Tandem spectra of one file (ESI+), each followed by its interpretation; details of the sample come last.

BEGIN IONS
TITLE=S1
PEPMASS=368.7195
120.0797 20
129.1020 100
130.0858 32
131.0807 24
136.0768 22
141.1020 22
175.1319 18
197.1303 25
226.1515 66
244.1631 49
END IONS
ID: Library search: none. No confident formula. By mass alone: 131.0807 C5H11N2O2+. Retention time: 2.5 min.

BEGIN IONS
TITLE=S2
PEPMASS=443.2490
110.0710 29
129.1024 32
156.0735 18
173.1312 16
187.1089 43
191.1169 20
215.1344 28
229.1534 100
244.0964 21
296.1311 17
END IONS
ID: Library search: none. No confident formula. By mass alone: 129.1024 C6H13N2O+. Retention time: 3.0 min.

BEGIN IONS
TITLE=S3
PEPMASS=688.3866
155.0835 15
199.1032 24
268.1316 14
270.1449 13
387.2230 100 C22H37Cl2O+
388.2224 45
456.2503 15 C25H35ClN5O+
474.2522 44 C21H38Cl2N7O+
553.2947 16
571.3057 13 C31H45Cl2N6+ (loss of C5H11NO2)
END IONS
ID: Tentatively Hydroxychloroquine, CCN(CCO)CCCC(C)Nc1ccnc2cc(Cl)ccc12 or a related isomer (C18H26ClN3O, [2M+NH4]+). This ion alone may not settle the call. Retention time: 3.1 min.

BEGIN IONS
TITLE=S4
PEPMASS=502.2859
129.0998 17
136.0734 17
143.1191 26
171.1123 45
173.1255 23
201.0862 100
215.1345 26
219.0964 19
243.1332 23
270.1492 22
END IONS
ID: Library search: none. No confident formula. Retention time: 3.1 min.

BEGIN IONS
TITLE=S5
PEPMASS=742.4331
211.1413 57 C9H17N5O+•
310.2127 71 C16H28N3O3+
311.2122 47 C20H27N2O+
312.1540 59 C14H22N3O5+
425.2366 100
426.2391 37
524.3060 93
525.3078 45
528.3391 62
529.3401 49
END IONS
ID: Likely formula C34H59N7O11 ([M+H]+, ion C34H60N7O11+). A better scan would help confirm this. Retention time: 3.5 min.

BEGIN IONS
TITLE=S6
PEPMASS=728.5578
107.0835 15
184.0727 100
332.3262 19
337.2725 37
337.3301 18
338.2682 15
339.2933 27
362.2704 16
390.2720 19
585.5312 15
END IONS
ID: Ion formula probably C41H79NO7P+. Retention time: 6.4 min.

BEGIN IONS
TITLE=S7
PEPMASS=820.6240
124.9993 6 C2H6O4P+
125.0237 4
183.8501 4
184.0726 100 C5H15NO4P+
184.1129 4
185.0751 15
186.0781 13
187.0796 3
274.0956 3
342.3127 4
END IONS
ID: Probably PC O-40:6, C48H86NO7P, as [M+H]+. Retention time: 7.3 min.

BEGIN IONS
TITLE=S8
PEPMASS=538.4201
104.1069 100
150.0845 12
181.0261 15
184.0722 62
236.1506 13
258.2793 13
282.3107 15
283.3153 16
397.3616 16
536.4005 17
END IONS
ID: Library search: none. No confident formula. By mass alone: 104.1069 C5H14NO+. Retention time: 8.1 min.

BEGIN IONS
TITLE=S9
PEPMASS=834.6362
117.0712 12
133.1028 12
184.0739 100
197.1798 12
361.2740 26 C23H37O3+
362.3666 11
463.2278 12
537.6179 12
747.5182 14
767.5797 12
END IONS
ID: Ion formula probably C47H90NNaO7P+. This ion alone may not settle the call. Retention time: 10.6 min.

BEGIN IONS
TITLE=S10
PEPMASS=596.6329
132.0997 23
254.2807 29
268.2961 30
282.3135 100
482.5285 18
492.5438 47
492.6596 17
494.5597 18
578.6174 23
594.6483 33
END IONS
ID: Ion formula probably C39H82NO2+. Much of the strong signal is not assigned to this ion. Retention time: 10.8 min.

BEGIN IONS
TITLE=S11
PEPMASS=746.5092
164.0098 12 C4H7NO4P+
184.0733 100 C5H15NO4P+
361.2726 7 C23H37O3+
452.4885 8
466.5321 16
605.5462 8
703.4626 8
704.4772 8
744.8279 9
746.5087 13 C43H73NO7P+ (precursor)
END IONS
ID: Ion formula probably C43H73NO7P+. Likely class: Glycerophospholipids. Retention time: 11.8 min.

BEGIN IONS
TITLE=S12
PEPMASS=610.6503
226.2478 12
254.2862 13
268.2921 15
282.3145 100 C19H40N+
283.3164 27
284.3225 14
520.5787 22 C36H74N+ (loss of C4H10O2)
521.5777 14
607.6638 10
607.7009 10
END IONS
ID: Ion formula probably C40H84NO2+. Retention time: 11.9 min.

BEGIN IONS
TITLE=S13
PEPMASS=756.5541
146.9813 10
161.0970 6
184.0731 100 C5H15NO4P+
184.1424 8
363.2893 11 C23H39O3+
392.2974 9
466.5316 10 C32H68N+
482.5291 9 C32H68NO+
697.4788 10 C39H70O8P+ (loss of C3H9N)
756.5497 11 C42H79NO8P+ (precursor)
END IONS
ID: Likely formula C42H78NO8P ([M+H]+, ion C42H79NO8P+). Likely class: Glycerophospholipids. Retention time: 12.0 min.

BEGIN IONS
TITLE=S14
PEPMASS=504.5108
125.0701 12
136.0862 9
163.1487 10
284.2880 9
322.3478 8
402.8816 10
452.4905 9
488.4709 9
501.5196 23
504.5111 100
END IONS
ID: Ion formula C32H67NNaO+; adduct and structure open. This ion alone may not settle the call. Retention time: 12.6 min.

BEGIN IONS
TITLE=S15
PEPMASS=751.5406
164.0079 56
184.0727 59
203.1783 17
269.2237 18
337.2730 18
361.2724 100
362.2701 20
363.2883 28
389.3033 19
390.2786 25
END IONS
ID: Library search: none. No confident formula. Retention time: 12.8 min.

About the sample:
Organism listed for the study: Pseudomonas aeruginosa group
Acquired on: maXis
Study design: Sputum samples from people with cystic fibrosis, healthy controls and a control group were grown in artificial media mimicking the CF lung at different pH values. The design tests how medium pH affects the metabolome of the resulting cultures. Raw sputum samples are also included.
Material: sputum (uncultured)
Health: cystic fibrosis
Title: WinCF pH Experiments
Keywords: cystic fibrosis
MassIVE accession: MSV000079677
